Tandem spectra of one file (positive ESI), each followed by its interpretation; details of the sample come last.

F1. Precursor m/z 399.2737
275.2371(1.000)[C19H31O+ (loss of C3H8O5)] 201.1640(0.704)[C15H21+ (loss of C7H18O6)] 157.0496(0.634)[C7H9O4+] 95.0492(0.604)[C6H7O+] 129.0547(0.581)[C6H9O3+] 111.0441(0.567)[C6H7O2+] 81.0700(0.493)[C6H9+] 97.1013(0.434)[C7H13+]
95.0856(0.417)[C7H11+] 109.1013(0.394)[C8H13+] 259.1671(0.301) 69.0700(0.293)[C5H9+] 123.1170(0.275)[C9H15+] 135.1169(0.271)[C10H15+]
What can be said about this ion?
Likely formula C22H38O6 ([M+H]+, ion C22H39O6+). Elutes at 6.3 min.

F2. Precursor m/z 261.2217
261.2214(1.000)[precursor] 243.2108(0.580)[C18H27+ (loss of H2O)] 121.1012(0.203)[C9H13+ (loss of C9H16O)] 135.1169(0.185)[C10H15+ (loss of C8H14O)] 163.1482(0.158)[C12H19+ (loss of C6H10O)] 149.1325(0.136)[C11H17+ (loss of C7H12O)] 161.1325(0.135)[C12H17+ (loss of C6H12O)] 81.0699(0.134)[C6H9+ (loss of C12H20O)]
95.0855(0.134)[C7H11+ (loss of C11H18O)] 107.0856(0.127)[C8H11+ (loss of C10H18O)] 93.0699(0.112)[C7H9+ (loss of C11H20O)] 147.1169(0.108)[C11H15+ (loss of C7H14O)] 145.1012(0.104)[C11H13+ (loss of C7H16O)] 173.1326(0.103)[C13H17+ (loss of C5H12O)]
Which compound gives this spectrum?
A weak lead: FA 18:3, C18H30O2, [M+H-H2O]+. Elutes at 6.3 min.

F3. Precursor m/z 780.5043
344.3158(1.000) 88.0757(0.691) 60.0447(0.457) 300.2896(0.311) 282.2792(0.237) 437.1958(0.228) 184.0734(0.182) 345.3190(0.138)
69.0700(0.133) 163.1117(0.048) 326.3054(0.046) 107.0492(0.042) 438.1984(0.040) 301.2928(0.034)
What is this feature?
Small ions: 88.0757 C4H10NO+, 69.0700 C5H9+, 60.0447 C2H6NO+. Formula: undetermined. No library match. Elutes at 6.5 min.

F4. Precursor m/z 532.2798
343.2242(1.000)[C20H32NaO3+ (loss of C8H12ClNO2)] 212.0450(0.879)[C8H12ClNNaO2+] 496.3034(0.799)[C28H43NNaO5+ (loss of HCl)] 321.2425(0.248)[C20H33O3+] 497.3073(0.125) 344.2275(0.103) 273.1463(0.101)[C15H22NaO3+] 253.0719(0.097)
341.2085(0.082) 222.1491(0.062)[C13H20NO2+] 265.1799(0.053)[C16H25O3+] 178.0837(0.052)[C8H13NNaO2+] 119.0855(0.039) 456.3105(0.038)
Annotation?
Best ion formula, uncertain: C28H44ClNNaO5+. Elutes at 7.8 min.

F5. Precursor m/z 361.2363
163.0755(1.000)[C10H11O2+ (loss of C12H22O2)] 105.0336(0.358)[C7H5O+] 361.2375(0.289)[precursor] 109.1012(0.233)[C8H13+] 164.0790(0.204) 189.1640(0.194)[C14H21+ (loss of C8H12O4)] 311.2008(0.167)[C21H27O2+ (loss of CH6O2)] 81.0701(0.126)[C6H9+]
312.2533(0.114) 95.0857(0.113)[C7H11+] 343.2270(0.110)[C22H31O3+ (loss of H2O)] 69.0700(0.108)[C5H9+] 123.1169(0.102)[C9H15+] 107.0858(0.101)[C8H11+]
What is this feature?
Best ion formula, uncertain: C22H33O4+. Elutes at 6.7 min.

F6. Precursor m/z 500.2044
296.0653(1.000)[C15H13NaO5+•] 459.1776(0.302)[C26H28NaO6+ (loss of C2H3N)] 297.0701(0.112) 460.1809(0.045) 69.0700(0.015)
What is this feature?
Best ion formula, uncertain: C28H31NNaO6+. This ion alone may not settle the call. Elutes at 6.4 min.

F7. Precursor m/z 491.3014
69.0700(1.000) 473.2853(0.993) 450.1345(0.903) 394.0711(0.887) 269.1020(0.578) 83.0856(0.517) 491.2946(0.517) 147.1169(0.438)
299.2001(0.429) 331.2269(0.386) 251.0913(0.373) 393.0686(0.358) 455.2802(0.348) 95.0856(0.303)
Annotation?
Precursor loses 2 H2O to 455.2802. Small ions: 147.1169 C11H15+, 95.0856 C7H11+, 83.0856 C6H11+, 69.0700 C5H9+. Formula: undetermined. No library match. Elutes at 6.9 min.

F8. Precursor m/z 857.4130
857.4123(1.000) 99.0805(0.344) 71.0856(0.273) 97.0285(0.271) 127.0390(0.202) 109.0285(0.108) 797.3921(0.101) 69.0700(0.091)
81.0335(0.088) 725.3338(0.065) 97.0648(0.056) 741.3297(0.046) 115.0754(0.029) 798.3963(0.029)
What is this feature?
Precursor loses C2H4O2 to 797.3921. Small ions: 127.0390 C6H7O3+, 115.0754 C6H11O2+, 109.0285 C6H5O2+, 99.0805 C6H11O+, 97.0648 C6H9O+, 97.0285 C5H5O2+, 81.0335 C5H5O+, 71.0856 C5H11+, 69.0700 C5H9+. Formula: undetermined. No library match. Elutes at 7.7 min.

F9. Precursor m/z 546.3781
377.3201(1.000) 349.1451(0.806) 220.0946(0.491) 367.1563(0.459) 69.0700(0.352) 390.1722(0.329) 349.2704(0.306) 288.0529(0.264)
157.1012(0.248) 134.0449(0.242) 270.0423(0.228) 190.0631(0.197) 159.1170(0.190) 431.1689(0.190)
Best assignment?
Small ions: 159.1170 C12H15+, 157.1012 C12H13+, 69.0700 C5H9+. Formula: undetermined. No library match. Elutes at 6.7 min.

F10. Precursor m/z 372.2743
171.1380(1.000)[C10H19O2+] 147.0652(0.259)[C6H11O4+] 129.0547(0.212)[C6H9O3+] 101.0598(0.139)[C5H9O2+] 111.0441(0.121)[C6H7O2+] 71.0856(0.106)[C5H11+] 172.1414(0.081) 81.0699(0.067)[C6H9+]
57.0702(0.066)[C4H9+] 69.0700(0.065)[C5H9+] 95.0855(0.063)[C7H11+] 97.1013(0.052)[C7H13+] 83.0856(0.047)[C6H11+] 121.1012(0.047)[C9H13+]
Which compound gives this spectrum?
Likely formula C20H34O5 ([M+NH4]+, ion C20H38NO5+). Elutes at 6.6 min.

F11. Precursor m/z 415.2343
58.0654(1.000)[C3H8N+] 119.0856(0.628)[C9H11+] 312.1706(0.598)[C18H22N3O2+ (loss of C4H9NO2)] 415.2345(0.322)[precursor] 256.1812(0.263)[C16H22N3+ (loss of C6H9NO4)] 171.1493(0.246)[C9H19N2O+] 199.1444(0.217)[C10H19N2O2+] 302.1501(0.174)[C16H20N3O3+ (loss of C6H11NO)]
217.0974(0.160)[C12H13N2O2+ (loss of C10H18N2O2)] 214.1075(0.153)[C10H16NO4+] 398.2712(0.153) 330.1807(0.137)[C18H24N3O3+ (loss of C4H7NO)] 238.1556(0.135)[C12H20N3O2+ (loss of C10H11NO2)] 189.1024(0.128)[C11H13N2O+]
Identity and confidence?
Tentatively Tentoxin, CC(C)CC1NC(=O)C(C)N(C)C(=O)CNC(=O)C(=Cc2ccccc2)N(C)C1=O or a related isomer (C22H30N4O4, [M+H]+). Likely class: Carboxylic acids and derivatives. Elutes at 6.4 min.
Candidates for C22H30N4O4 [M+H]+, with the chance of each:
Tentoxin, CC(C)CC1NC(=O)C(C)N(C)C(=O)CNC(=O)C(=Cc2ccccc2)N(C)C1=O 0.70
CC(C)CC1NC(=O)C(=Cc2ccccc2)N(C)C(=O)CNC(=O)C(C)N(C)C1=O 0.03
other 0.27

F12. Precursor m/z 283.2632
242.0766(1.000) 283.2613(0.465)[precursor] 177.0885(0.234) 57.0702(0.215)[C4H9+] 69.0700(0.191)[C5H9+] 83.0856(0.187)[C6H11+] 71.0856(0.168)[C5H11+] 95.0856(0.149)[C7H11+ (loss of C11H24O2)]
97.1013(0.137)[C7H13+ (loss of C11H22O2)] 81.0700(0.134)[C6H9+] 247.2420(0.123)[C18H31+ (loss of 2 H2O)] 85.1013(0.104)[C6H13+ (loss of C12H22O2)] 135.1170(0.099)[C10H15+ (loss of C8H20O2)] 243.0807(0.096)
Annotation?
The ion is C18H35O2+. Likely class: Fatty Acyls. Elutes at 7.0 min.

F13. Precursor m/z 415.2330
58.0654(1.000)[C3H8N+] 312.1706(0.685)[C18H22N3O2+ (loss of C4H9NO2)] 398.2690(0.524) 200.0918(0.433)[C9H14NO4+] 214.1075(0.410)[C10H16NO4+] 119.0856(0.349)[C9H11+] 415.2349(0.322)[precursor] 256.1810(0.278)[C16H22N3+ (loss of C6H9NO4)]
171.1495(0.252)[C9H19N2O+] 199.1445(0.189)[C10H19N2O2+] 302.1500(0.177)[C16H20N3O3+ (loss of C6H11NO)] 217.0974(0.175)[C12H13N2O2+ (loss of C10H18N2O2)] 396.2884(0.163) 330.1812(0.162)[C18H24N3O3+ (loss of C4H7NO)]
Which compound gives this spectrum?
Tentatively Tentoxin, CC(C)CC1NC(=O)C(C)N(C)C(=O)CNC(=O)C(=Cc2ccccc2)N(C)C1=O or a related isomer (C22H30N4O4, [M+H]+). Likely class: Carboxylic acids and derivatives. Elutes at 7.3 min.
Candidates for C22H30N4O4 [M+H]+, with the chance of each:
Tentoxin, CC(C)CC1NC(=O)C(C)N(C)C(=O)CNC(=O)C(=Cc2ccccc2)N(C)C1=O 0.69
CC(C)CC1NC(=O)C(=Cc2ccccc2)N(C)C(=O)CNC(=O)C(C)N(C)C1=O 0.03
other 0.28

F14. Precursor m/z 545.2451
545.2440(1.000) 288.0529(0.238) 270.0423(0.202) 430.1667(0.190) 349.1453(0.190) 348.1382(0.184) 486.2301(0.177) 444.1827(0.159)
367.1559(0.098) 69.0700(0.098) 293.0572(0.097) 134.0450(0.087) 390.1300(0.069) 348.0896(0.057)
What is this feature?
Small ions: 69.0700 C5H9+. Formula: undetermined. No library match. Elutes at 6.8 min.

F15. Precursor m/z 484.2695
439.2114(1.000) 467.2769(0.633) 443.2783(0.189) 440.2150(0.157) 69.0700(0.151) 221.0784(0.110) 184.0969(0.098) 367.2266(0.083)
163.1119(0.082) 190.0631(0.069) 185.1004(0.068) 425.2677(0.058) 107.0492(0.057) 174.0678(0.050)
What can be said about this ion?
Precursor loses C2H7N to 439.2114. Small ions: 163.1119 C11H15O+, 107.0492 C7H7O+, 69.0700 C5H9+. Formula: undetermined. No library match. Elutes at 6.0 min.

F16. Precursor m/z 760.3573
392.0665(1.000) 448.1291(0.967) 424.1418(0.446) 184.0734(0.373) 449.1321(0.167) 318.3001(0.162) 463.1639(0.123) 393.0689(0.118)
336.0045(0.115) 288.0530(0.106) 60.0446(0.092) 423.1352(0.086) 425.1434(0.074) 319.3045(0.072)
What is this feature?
Small ions: 60.0446 C2H6NO+. Formula: undetermined. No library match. Elutes at 5.9 min.

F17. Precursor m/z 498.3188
60.0447(1.000)[C2H6NO+] 220.0945(0.767)[C10H15NNaO3+] 282.2791(0.222)[C18H36NO+] 300.2898(0.207)[C18H38NO2+ (loss of C10H7NaO3)] 198.1127(0.117)[C10H16NO3+] 457.1721(0.070) 95.0856(0.068)[C7H11+] 81.0699(0.062)[C6H9+]
458.1640(0.061) 264.2681(0.056)[C18H34N+] 342.3005(0.055)[C20H40NO3+ (loss of C8H5NaO2)] 301.2148(0.050)[C18H30NaO2+ (loss of C10H15NO3)] 301.2924(0.046) 476.1756(0.045)
Best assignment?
Best ion formula, uncertain: C28H45NNaO5+. This ion alone may not settle the call. Elutes at 7.3 min.

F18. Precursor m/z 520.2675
380.2195(1.000)[C22H31NNaO3+ (loss of C7H8O3)] 520.2671(0.874)[precursor] 381.2228(0.124) 246.1105(0.029) 322.2376(0.024) 362.2080(0.022) 198.1125(0.019) 304.2267(0.017)
178.0840(0.016) 388.2479(0.014) 168.1018(0.014) 501.3339(0.012)
What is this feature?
Likely formula C29H39NO6 ([M+Na]+, ion C29H39NNaO6+). Elutes at 6.0 min.

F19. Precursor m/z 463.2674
431.2402(1.000)[C23H36NaO6+ (loss of CH4O)] 463.2664(0.948)[precursor] 432.2432(0.156) 252.1960(0.110) 181.0503(0.098)[C9H9O4+] 168.1050(0.064) 292.1915(0.055) 446.2912(0.037)
253.1992(0.036) 273.1826(0.031) 376.2272(0.028) 254.2024(0.025) 430.2274(0.024) 74.0985(0.024)
What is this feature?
Likely formula C24H40O7 ([M+Na]+, ion C24H40NaO7+). Elutes at 6.6 min.

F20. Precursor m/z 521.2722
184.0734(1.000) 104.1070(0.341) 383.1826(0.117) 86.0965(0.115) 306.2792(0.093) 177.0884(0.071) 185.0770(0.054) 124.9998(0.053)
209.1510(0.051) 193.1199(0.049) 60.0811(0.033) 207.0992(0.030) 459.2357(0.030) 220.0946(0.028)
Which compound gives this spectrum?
Small ions: 104.1070 C5H14NO+, 86.0965 C5H12N+. Commonly read as 104.1070 (choline), though other structures fit. Formula: undetermined. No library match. Elutes at 6.3 min.

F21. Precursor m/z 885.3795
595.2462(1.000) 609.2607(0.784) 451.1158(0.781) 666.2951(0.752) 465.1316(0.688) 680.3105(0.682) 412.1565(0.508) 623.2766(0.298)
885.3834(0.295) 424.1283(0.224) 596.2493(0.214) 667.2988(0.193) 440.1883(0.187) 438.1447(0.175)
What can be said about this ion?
Formula: undetermined. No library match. Elutes at 7.9 min.

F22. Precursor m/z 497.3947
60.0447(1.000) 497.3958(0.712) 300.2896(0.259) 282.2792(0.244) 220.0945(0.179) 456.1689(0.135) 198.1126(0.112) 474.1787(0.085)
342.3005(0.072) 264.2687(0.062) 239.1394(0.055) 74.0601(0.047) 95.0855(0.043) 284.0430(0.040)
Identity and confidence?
Small ions: 60.0447 C2H6NO+. Candidate ion formulas, none certain: C28H53N2O5+, score 0.47. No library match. Elutes at 7.3 min.

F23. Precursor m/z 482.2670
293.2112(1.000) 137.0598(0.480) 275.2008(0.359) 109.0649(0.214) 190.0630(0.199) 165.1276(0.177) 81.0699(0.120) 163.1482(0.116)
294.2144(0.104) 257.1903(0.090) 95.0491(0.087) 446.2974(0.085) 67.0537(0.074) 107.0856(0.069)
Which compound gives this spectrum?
Small ions: 165.1276 C11H17O+, 163.1482 C12H19+, 137.0598 C8H9O2+, 109.0649 C7H9O+, 107.0856 C8H11+, 95.0491 C6H7O+, 81.0699 C6H9+, 67.0537 C5H7+. Candidate ion formulas, none certain: C25H41NO6P+, score 0.38. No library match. Elutes at 6.2 min.

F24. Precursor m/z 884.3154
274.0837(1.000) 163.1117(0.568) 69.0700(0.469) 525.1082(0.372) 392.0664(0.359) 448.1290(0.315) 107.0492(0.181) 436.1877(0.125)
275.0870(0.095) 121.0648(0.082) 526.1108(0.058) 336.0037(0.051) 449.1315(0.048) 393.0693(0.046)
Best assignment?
Small ions: 163.1117 C11H15O+, 121.0648 C8H9O+, 107.0492 C7H7O+, 69.0700 C5H9+. Formula: undetermined. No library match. Elutes at 6.4 min.

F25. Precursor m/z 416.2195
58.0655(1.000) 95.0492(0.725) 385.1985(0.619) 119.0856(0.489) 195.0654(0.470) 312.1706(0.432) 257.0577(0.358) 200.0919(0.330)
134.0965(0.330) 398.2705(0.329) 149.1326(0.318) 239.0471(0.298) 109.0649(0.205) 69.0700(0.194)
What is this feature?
Small ions: 149.1326 C11H17+, 134.0965 C9H12N+, 119.0856 C9H11+, 109.0649 C7H9O+, 95.0492 C6H7O+, 69.0700 C5H9+, 58.0655 C3H8N+. Formula: undetermined. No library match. Elutes at 6.5 min.

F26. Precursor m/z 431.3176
253.1951(1.000)[C19H25+ (loss of C8H18O4)] 413.3045(0.922)[C27H41O3+ (loss of H2O)] 431.3153(0.909)[precursor] 214.1074(0.559) 113.0597(0.518)[C6H9O2+] 85.0648(0.446)[C5H9O+] 395.2946(0.394)[C27H39O2+ (loss of 2 H2O)] 271.2058(0.354)[C19H27O+ (loss of C8H16O3)]
412.2848(0.329) 119.0856(0.247)[C9H11+] 215.1796(0.199)[C16H23+] 414.3078(0.194) 283.2421(0.182)[C21H31+ (loss of C6H12O4)] 269.1901(0.164)[C19H25O+ (loss of C8H18O3)]
Which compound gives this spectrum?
Likely formula C27H42O4 ([M+H]+, ion C27H43O4+). Likely class: Steroids and steroid derivatives. Elutes at 6.1 min.

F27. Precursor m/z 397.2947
135.0805(1.000)[C9H11O+] 81.0700(0.831)[C6H9+] 95.0856(0.829)[C7H11+] 119.0856(0.792)[C9H11+] 107.0856(0.621)[C8H11+] 67.0544(0.588)[C5H7+] 133.0650(0.519)[C9H9O+] 207.1016(0.489)[C12H15O3+ (loss of C11H26O2)]
109.1013(0.479)[C8H13+] 263.2371(0.478)[C18H31O+ (loss of C5H10O4)] 69.0336(0.421)[C4H5O+] 101.0234(0.318)[C4H5O3+] 99.0441(0.317)[C5H7O2+] 123.1169(0.283)[C9H15+]
Identity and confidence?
Best ion formula, uncertain: C23H41O5+. Elutes at 7.0 min.

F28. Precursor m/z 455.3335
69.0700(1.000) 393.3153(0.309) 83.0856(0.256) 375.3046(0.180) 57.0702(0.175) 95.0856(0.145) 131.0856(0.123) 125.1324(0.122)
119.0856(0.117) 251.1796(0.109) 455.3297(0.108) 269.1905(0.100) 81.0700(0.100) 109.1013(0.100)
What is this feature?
Small ions: 131.0856 C10H11+, 125.1324 C9H17+, 119.0856 C9H11+, 109.1013 C8H13+, 95.0856 C7H11+, 83.0856 C6H11+, 81.0700 C6H9+, 69.0700 C5H9+, 57.0702 C4H9+. Candidate ion formulas, none certain: C30H47OS+, score 0.16. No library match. Elutes at 7.3 min.

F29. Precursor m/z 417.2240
385.1985(1.000)[C21H30NaO5+ (loss of CH4O)] 386.2020(0.154) 134.0965(0.108) 119.0856(0.100)[C9H11+] 417.2230(0.091)[precursor] 357.2036(0.071)[C20H30NaO4+ (loss of C2H4O2)] 58.0654(0.060) 120.0890(0.056)
143.0815(0.054) 235.0578(0.037) 200.0918(0.030) 304.1661(0.028) 398.2718(0.023) 115.0867(0.018)
Annotation?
Likely formula C22H34O6 ([M+Na]+, ion C22H34NaO6+). Elutes at 6.1 min.

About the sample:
Organism: Alternaria
Mass spectrometer: Q Exactive
Study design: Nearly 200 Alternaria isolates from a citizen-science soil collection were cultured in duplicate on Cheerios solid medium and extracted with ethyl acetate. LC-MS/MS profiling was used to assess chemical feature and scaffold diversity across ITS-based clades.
Material: fungal culture extract
Extract: ethyl acetate
Method: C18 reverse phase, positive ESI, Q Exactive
Time: 3 weeks
Data set: Chemical and Genetic Fungal Diversity
Repository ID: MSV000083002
